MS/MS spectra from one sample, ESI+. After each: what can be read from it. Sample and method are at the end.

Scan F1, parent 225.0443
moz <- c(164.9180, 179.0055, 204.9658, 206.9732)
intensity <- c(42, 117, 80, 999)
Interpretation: Reads as inorganic or metal-containing ion. It comes off at 154 s.

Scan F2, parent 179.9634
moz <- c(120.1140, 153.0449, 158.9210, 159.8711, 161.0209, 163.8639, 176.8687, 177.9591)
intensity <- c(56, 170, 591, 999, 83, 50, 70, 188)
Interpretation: Reads as inorganic or metal-containing ion. It comes off at 1122 s.

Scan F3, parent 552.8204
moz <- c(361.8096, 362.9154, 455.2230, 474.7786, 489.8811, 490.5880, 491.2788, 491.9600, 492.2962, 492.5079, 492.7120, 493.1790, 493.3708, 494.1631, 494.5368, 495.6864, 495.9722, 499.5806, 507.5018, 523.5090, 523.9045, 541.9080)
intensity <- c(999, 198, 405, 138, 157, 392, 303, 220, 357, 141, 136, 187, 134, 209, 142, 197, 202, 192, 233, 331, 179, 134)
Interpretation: Reads as inorganic or metal-containing ion. It comes off at 1123 s.

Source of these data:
Source: Fungi
Acquired on: amaZon X
Preparation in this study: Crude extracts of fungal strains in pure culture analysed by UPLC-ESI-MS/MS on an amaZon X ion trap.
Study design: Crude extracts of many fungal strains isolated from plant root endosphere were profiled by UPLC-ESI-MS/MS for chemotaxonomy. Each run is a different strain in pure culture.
Method: UPLC-ESI-MS/MS, amaZon X
Material: crude extract of pure fungal culture
Setting: root endosphere isolate
Title: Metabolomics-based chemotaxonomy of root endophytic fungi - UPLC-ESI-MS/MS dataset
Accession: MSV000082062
